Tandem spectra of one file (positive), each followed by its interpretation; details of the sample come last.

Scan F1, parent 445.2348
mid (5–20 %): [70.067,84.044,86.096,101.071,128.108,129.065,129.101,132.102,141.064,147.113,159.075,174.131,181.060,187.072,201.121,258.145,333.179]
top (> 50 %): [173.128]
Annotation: By mass alone: 101.071 C4H9N2O+, 86.096 C5H12N+. Eluted at 2.2 min.

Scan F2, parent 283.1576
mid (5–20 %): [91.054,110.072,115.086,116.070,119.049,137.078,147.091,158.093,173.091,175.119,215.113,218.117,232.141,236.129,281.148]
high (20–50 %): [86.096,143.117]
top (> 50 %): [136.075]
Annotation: By mass alone: 116.070 C5H10NO2+, 115.086 C5H11N2O+, 86.096 C5H12N+. Often a marker: 86.096 (leucine or isoleucine immonium); isomers are possible. Eluted at 2.4 min.

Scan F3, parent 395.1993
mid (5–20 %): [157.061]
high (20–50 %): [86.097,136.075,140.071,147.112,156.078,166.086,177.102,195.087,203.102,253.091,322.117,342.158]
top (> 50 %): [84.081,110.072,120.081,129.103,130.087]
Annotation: Ion formula probably C16H31N2O9+. Another ion of the same compound would help confirm this. (p = 0.60). Eluted at 2.5 min.
Annotated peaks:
- 84.081: C5H10N+
- 86.097: C5H12N+
- 120.081: C8H10N+
- 129.103: C6H13N2O+
- 130.087: C6H12NO2+
- 136.075: C8H10NO+
- 140.071: C7H10NO2+
- 147.112: C6H15N2O2+
- 157.061: C6H9N2O3+
- 166.086: C9H12NO2+
- 177.102: C10H13N2O+
- 195.087: C7H15O6+
- 203.102: C8H15N2O4+
- 253.091: C9H17O8+

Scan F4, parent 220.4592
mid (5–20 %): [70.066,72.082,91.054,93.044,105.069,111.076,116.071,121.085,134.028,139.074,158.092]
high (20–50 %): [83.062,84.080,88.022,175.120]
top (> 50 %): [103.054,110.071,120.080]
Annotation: No annotation. Eluted at 2.5 min.

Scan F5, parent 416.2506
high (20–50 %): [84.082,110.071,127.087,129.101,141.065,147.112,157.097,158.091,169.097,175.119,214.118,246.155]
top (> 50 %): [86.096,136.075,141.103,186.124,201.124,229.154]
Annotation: Ion formula probably C18H34N5O6+. The call may need more than this one scan. (p = 0.56). Eluted at 2.5 min.
Annotated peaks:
- 84.082: C5H10N+
- 86.096: C5H12N+
- 110.071: C5H8N3+
- 127.087: C6H11N2O+
- 129.101: C6H13N2O+
- 136.075: C8H10NO+
- 141.065: C6H9N2O2+
- 141.103: C7H13N2O+
- 147.112: C6H15N2O2+
- 157.097: C7H13N2O2+
- 158.091: C6H12N3O2+
- 169.097: C8H13N2O2+
- 175.119: C6H15N4O2+
- 186.124: C8H16N3O2+
- 201.124: C9H17N2O3+
- 214.118: C9H16N3O3+
- 229.154: C11H21N2O3+
- 246.155: C9H20N5O3+

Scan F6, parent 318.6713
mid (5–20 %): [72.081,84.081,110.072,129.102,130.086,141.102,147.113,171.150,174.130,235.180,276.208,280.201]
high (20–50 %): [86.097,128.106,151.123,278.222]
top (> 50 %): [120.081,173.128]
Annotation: By mass alone: 86.097 C5H12N+, 84.081 C5H10N+, 72.081 C4H10N+. Often a marker: 86.097 (leucine or isoleucine immonium); isomers are possible. Eluted at 2.6 min.

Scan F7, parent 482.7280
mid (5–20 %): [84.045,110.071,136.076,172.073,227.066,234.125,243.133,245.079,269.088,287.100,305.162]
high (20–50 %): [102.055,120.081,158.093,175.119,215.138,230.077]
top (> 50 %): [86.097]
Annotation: By mass alone: 102.055 C4H8NO2+, 86.097 C5H12N+, 84.045 C4H6NO+. Often a marker: 86.097 (leucine or isoleucine immonium); isomers are possible. Eluted at 2.7 min.

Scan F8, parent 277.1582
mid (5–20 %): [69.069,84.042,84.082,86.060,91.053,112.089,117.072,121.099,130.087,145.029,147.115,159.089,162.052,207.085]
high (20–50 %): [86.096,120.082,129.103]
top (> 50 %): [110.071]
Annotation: C12H25N2O3S+; most likely C12H24N2O3S as [M+H]+. No structure assigned. Likely class: Carboxylic acids and derivatives. This scan alone may not settle the call. (p = 0.85). Eluted at 2.7 min.
Annotated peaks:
- 69.069: C5H9+
- 84.042: C4H6NO+
- 84.082: C5H10N+
- 86.060: C4H8NO+
- 86.096: C5H12N+
- 91.053: C7H7+
- 117.072: C6H13S+
- 120.082: C8H10N+
- 129.103: C6H13N2O+
- 130.087: C6H12NO2+
- 147.115: C11H15+
Chance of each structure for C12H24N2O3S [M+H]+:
- 0.12 CCC(C)C(NC(=O)C(CCSC)NC)C(=O)O (in silico)
- 0.03 CNC(CCSC)C(=O)NC(CC(C)C)C(=O)O (in silico)
- 0.85 something else

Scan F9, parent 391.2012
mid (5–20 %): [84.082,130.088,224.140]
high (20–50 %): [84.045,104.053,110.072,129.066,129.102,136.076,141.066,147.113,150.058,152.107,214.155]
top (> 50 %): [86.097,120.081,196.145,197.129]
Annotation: Tentatively Gln-Leu-Met, CSCCC(NC(=O)C(CC(C)C)NC(=O)C(N)CCC(N)=O)C(=O)O or a related isomer (C16H30N4O5S, [M+H]+). (p = 0.52). Eluted at 2.8 min.
Annotated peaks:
- 84.045: C4H6NO+
- 84.082: C5H10N+
- 86.097: C5H12N+
- 104.053: C4H10NS+
- 110.072: C5H8N3+
- 120.081: C8H10N+
- 129.066: C5H9N2O2+
- 129.102: C6H13N2O+
- 130.088: C6H12NO2+
- 136.076: C8H10NO+
- 141.066: C6H9N2O2+
- 147.113: C6H15N2O2+
- 150.058: C5H12NO2S+
- 152.107: C9H14NO+
- 196.145: C10H18N3O+
- 197.129: C10H17N2O2+
- 214.155: C10H20N3O2+
Chance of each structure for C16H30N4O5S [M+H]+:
- 0.17 Gln-Leu-Met, CSCCC(NC(=O)C(CC(C)C)NC(=O)C(N)CCC(N)=O)C(=O)O
- 0.14 Gln-Ile-Met, CCC(C)C(NC(=O)C(N)CCC(N)=O)C(=O)NC(CCSC)C(=O)O
- 0.69 something else

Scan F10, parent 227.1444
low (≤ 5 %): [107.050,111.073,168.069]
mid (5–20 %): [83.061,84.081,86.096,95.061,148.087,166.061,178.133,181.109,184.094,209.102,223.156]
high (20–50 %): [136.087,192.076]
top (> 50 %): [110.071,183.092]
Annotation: Not annotated. Eluted at 2.9 min.

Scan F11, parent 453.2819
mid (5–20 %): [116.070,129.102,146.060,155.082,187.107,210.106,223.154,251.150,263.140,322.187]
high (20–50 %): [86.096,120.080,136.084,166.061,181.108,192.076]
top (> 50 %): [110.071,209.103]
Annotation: By mass alone: 116.070 C5H10NO2+, 86.096 C5H12N+. Often a marker: 86.096 (leucine or isoleucine immonium); isomers are possible. Eluted at 2.9 min.

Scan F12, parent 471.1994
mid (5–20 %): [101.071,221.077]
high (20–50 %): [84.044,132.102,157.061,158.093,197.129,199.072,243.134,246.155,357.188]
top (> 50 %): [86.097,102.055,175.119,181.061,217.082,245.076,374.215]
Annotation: By mass alone: 102.055 C4H8NO2+, 101.071 C4H9N2O+, 86.097 C5H12N+. Often a marker: 86.097 (leucine or isoleucine immonium); isomers are possible. Eluted at 2.9 min.

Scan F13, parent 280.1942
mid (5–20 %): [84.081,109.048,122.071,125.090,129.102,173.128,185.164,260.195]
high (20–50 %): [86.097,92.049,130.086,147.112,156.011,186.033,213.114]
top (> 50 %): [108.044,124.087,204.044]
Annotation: By mass alone: 86.097 C5H12N+, 84.081 C5H10N+. Often a marker: 86.097 (leucine or isoleucine immonium), 84.081 (lysine or pipecolate immonium); isomers are possible. Eluted at 2.9 min.

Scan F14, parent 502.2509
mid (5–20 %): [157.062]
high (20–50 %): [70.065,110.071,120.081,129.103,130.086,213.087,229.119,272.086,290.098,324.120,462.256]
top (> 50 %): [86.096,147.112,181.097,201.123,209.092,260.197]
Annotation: By mass alone: 86.096 C5H12N+, 70.065 C4H8N+. Often a marker: 86.096 (leucine or isoleucine immonium), 70.065 (proline immonium); isomers are possible. Eluted at 3.1 min.

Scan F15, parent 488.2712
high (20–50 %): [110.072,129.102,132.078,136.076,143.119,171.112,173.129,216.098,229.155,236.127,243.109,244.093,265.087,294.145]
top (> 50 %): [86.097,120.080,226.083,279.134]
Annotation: Ion formula probably C26H38N3O6+. This scan alone may not settle the call. (p = 0.72). Eluted at 3.2 min.
Annotated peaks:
- 86.097: C5H12N+
- 110.072: C5H8N3+
- 120.080: C8H10N+
- 129.102: C6H13N2O+
- 136.076: C8H10NO+
- 143.119: C7H15N2O+
- 171.112: C8H15N2O2+
- 173.129: C8H17N2O2+
- 216.098: C8H14N3O4+
- 229.155: C11H21N2O3+
- 236.127: C13H18NO3+
- 244.093: C9H14N3O5+
- 265.087: C17H13O3+

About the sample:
Source: Mus musculus
Acquired on: maXis
Preparation in this study: Fecal samples extracted with methanol; C18 reversed-phase UHPLC, Bruker maXis Impact, positive polarity LC-MS/MS.
Material: feces
Method: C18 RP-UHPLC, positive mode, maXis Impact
Extract: methanol
Study: SEED Mouse Fecal
Tags: mouse, fecal, SEED
